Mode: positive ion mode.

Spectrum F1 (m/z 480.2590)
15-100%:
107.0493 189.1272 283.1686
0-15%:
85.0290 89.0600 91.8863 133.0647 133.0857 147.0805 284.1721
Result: Tentatively OCC1OC(OC(CCCCc2ccc(O)cc2)CCc2ccc(O)cc2)C(O)C(O)C1O or a related isomer (C25H34O8, [M+NH4]+). Observed at 209 s.
Possible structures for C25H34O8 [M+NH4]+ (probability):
  0.68 OCC1OC(OC(CCCCc2ccc(O)cc2)CCc2ccc(O)cc2)C(O)C(O)C1O
  0.03 OCC1OC(Oc2ccc(CCCCC(O)CCc3ccc(O)cc3)cc2)C(O)C(O)C1O
  0.29 other
Peak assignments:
  85.0290 C4H5O2+
  89.0600 C4H9O2+
  107.0493 C7H7O+
  133.0647 C9H9O+
  133.0857 C6H13O3+
  147.0805 C10H11O+
  189.1272 C13H17O+
  283.1686 C19H23O2+

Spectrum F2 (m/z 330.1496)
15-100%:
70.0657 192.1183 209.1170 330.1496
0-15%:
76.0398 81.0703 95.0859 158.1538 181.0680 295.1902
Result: [M+H]+ of C19H20FNO3; best candidate, uncertain: Paroxetine, Fc1ccc(C2CCNCC2COc2ccc3c(c2)OCO3)cc1. Likely class: Piperidines. Observed at 220 s.
Possible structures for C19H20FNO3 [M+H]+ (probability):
  0.56 Paroxetine, Fc1ccc(C2CCNCC2COc2ccc3c(c2)OCO3)cc1
  0.44 other
Peak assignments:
  70.0657 C4H8N+
  76.0398 C2H6NO2+
  81.0703 C6H9+
  95.0859 C7H11+
  192.1183 C12H15FN+
  209.1170 C12H17O3+
  330.1496 precursor

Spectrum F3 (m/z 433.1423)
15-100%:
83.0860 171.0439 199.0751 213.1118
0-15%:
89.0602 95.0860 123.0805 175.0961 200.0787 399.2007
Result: By mass alone: 123.0805 C8H11O+, 95.0860 C7H11+, 89.0602 C4H9O2+, 83.0860 C6H11+. Formula: undetermined. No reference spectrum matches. Observed at 219 s.

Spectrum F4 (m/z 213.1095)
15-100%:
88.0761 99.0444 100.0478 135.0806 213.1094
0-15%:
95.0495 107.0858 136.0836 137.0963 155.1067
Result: By mass alone: 88.0761 C4H10NO+. Formula: undetermined. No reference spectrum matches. Observed at 133 s.

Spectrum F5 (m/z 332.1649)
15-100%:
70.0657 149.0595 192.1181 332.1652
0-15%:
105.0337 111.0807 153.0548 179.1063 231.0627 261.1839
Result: [M+H]+ of C19H22FNO3; best candidate, uncertain: COc1cc(OCC2CNCCC2c2ccc(F)cc2)ccc1O. This scan alone may not settle the call. Observed at 191 s.
Possible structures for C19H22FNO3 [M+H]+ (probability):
  0.55 COc1cc(OCC2CNCCC2c2ccc(F)cc2)ccc1O
  0.05 COc1ccc(OCC2CNCCC2c2ccc(F)cc2)cc1O
  0.40 other
Peak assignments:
  70.0657 C4H8N+
  105.0337 C7H5O+
  111.0807 C7H11O+
  149.0595 C9H9O2+
  153.0548 C8H9O3+
  179.1063 C11H15O2+
  192.1181 C12H15FN+
  332.1652 precursor

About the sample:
Sample origin: Homo sapiens
Instrument: Q Exactive
Study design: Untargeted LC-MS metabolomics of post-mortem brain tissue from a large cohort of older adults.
Run details: material: brain tissue
Data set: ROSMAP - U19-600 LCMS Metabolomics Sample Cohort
